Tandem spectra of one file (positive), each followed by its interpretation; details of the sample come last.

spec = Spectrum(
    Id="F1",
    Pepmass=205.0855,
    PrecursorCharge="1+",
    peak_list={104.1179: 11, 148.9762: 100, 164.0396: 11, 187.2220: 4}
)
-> Best ion formula, uncertain: C12H13O3+. A better scan would help confirm this. Much of the strong signal is not assigned to this ion. tR 703 s.

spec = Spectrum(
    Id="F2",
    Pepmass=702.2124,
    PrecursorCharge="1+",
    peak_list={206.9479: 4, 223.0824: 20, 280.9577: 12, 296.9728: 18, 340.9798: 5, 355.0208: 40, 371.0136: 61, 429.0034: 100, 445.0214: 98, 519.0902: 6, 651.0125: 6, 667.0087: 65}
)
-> Reads as siloxane background ion. A better scan would help confirm this. (p = 0.93). tR 709 s.

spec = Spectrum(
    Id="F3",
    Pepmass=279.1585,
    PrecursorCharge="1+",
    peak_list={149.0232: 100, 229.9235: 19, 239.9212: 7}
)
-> Likely formula C16H22O4 ([M+H]+, ion C16H23O4+). Likely class: Benzene and substituted derivatives. (p = 0.92). tR 709 s.
Assigned peaks: 149.0232 = C8H5O3+
Chance of each structure for C16H22O4 [M+H]+: Dibutyl phthalate, CCCCOC(=O)c1ccccc1C(=O)OCCCC: 30% | Diisobutyl phthalate, CC(C)COC(=O)c1ccccc1C(=O)OCC(C)C: 8% | MEHP, CCCCC(CC)COC(=O)c1ccccc1C(=O)O: 5% | Octyl hydrogen phthalate, CCCCCCCCOC(=O)c1ccccc1C(=O)O: 5% | not listed: 52%

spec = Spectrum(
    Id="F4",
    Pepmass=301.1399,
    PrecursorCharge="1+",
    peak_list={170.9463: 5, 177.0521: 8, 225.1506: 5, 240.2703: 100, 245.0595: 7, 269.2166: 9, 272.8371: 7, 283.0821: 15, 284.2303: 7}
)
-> Composition C16H22NaO4+; not identified further. A better scan would help confirm this. Much of the strong signal is not assigned to this ion. tR 716 s.

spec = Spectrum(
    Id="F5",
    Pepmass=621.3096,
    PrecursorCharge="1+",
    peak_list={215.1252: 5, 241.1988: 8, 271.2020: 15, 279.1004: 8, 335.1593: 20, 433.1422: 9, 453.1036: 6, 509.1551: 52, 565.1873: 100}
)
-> Composition C33H51O7P2+; not identified further. A better scan would help confirm this. Much of the strong signal is not assigned to this ion. tR 717 s.

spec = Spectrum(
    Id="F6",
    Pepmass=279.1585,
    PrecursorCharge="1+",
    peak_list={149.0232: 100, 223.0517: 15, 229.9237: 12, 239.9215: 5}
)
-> Likely formula C16H22O4 ([M+H]+, ion C16H23O4+). (p = 0.91). tR 718 s.
Assigned peaks: 149.0232 = C8H5O3+
Chance of each structure for C16H22O4 [M+H]+: Dibutyl phthalate, CCCCOC(=O)c1ccccc1C(=O)OCCCC: 30% | Diisobutyl phthalate, CC(C)COC(=O)c1ccccc1C(=O)OCC(C)C: 8% | MEHP, CCCCC(CC)COC(=O)c1ccccc1C(=O)O: 5% | Octyl hydrogen phthalate, CCCCCCCCOC(=O)c1ccccc1C(=O)O: 5% | not listed: 52%

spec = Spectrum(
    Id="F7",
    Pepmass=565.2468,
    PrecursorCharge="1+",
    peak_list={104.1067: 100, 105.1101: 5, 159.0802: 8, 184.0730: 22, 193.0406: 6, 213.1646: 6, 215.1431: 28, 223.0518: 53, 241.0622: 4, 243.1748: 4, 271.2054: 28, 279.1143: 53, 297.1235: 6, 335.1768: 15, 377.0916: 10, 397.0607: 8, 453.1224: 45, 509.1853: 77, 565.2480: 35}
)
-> Losses from the precursor: C4H8 to 509.1853. Small ions: 104.1067 C5H14NO+. Commonly read as 104.1067 (choline), though other structures fit. Formula: undetermined. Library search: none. tR 731 s.

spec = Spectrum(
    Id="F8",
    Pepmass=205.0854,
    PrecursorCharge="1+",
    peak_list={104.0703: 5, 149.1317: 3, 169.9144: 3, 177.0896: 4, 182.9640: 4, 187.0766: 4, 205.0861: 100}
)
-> Best ion formula, uncertain: C12H13O3+. tR 734 s.

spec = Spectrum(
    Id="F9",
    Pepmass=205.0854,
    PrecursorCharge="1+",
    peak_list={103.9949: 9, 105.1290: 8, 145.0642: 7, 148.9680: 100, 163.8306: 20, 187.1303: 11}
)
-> Best ion formula, uncertain: C12H13O3+. A better scan would help confirm this. Much of the strong signal is not assigned to this ion. tR 734 s.

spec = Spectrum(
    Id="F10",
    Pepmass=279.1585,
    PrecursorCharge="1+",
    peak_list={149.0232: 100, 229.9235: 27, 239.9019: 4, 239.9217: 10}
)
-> [M+H]+ of C16H22O4; a weak lead is Dibutyl phthalate, CCCCOC(=O)c1ccccc1C(=O)OCCCC or something close to it. (p = 0.69). tR 736 s.
Assigned peaks: 149.0232 = C8H5O3+
Chance of each structure for C16H22O4 [M+H]+: Dibutyl phthalate, CCCCOC(=O)c1ccccc1C(=O)OCCCC: 69% | not listed: 31%

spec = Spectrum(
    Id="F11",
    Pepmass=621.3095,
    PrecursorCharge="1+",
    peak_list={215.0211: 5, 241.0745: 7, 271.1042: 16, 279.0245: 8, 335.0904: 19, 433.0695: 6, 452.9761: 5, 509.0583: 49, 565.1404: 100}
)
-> Composition C33H51O7P2+; not identified further. A better scan would help confirm this. Much of the strong signal is not assigned to this ion. tR 737 s.

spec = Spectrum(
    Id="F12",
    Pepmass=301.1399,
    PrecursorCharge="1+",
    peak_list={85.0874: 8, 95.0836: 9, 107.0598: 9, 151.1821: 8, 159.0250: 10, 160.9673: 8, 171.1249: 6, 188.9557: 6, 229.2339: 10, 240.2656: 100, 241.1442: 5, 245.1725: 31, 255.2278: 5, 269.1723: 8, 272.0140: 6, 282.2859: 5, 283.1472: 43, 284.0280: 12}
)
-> Composition C16H22NaO4+; not identified further. Another ion of the same compound would help confirm this. Much of the strong signal is not assigned to this ion. tR 737 s.

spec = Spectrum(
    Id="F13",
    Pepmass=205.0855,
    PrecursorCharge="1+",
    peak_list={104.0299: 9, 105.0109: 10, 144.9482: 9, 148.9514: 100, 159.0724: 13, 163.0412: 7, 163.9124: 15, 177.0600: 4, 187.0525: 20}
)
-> Best ion formula, uncertain: C12H13O3+. A better scan would help confirm this. Much of the strong signal is not assigned to this ion. tR 744 s.

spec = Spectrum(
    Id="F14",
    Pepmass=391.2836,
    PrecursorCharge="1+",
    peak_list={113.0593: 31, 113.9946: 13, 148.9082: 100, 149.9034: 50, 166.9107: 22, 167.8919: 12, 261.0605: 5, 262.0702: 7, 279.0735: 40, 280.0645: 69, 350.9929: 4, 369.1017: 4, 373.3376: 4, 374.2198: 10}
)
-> Best ion formula, uncertain: C24H39O4+. Much of the strong signal is not assigned to this ion. tR 745 s.

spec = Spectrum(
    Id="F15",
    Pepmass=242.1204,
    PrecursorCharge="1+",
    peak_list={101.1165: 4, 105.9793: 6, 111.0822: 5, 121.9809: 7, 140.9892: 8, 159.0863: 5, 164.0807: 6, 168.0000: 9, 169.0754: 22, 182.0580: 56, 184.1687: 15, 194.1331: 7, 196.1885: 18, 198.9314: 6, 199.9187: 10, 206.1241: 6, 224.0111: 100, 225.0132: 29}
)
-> Best ion formula, uncertain: C12H20NO2S+. A better scan would help confirm this. Much of the strong signal is not assigned to this ion. tR 750 s.

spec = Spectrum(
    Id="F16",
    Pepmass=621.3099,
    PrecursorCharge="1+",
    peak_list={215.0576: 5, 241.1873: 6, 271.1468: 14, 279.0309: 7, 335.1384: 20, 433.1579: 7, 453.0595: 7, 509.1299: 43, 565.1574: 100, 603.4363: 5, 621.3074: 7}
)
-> Composition C33H51O7P2+; not identified further. A better scan would help confirm this. Much of the strong signal is not assigned to this ion. tR 756 s.

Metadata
Species: Homo sapiens
MS platform: LTQ Velos ETD
Study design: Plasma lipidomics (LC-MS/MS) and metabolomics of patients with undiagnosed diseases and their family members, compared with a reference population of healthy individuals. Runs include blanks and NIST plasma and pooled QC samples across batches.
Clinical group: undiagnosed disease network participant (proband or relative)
Method: LC-MS/MS lipidomics, positive mode
Material: blood plasma
Project: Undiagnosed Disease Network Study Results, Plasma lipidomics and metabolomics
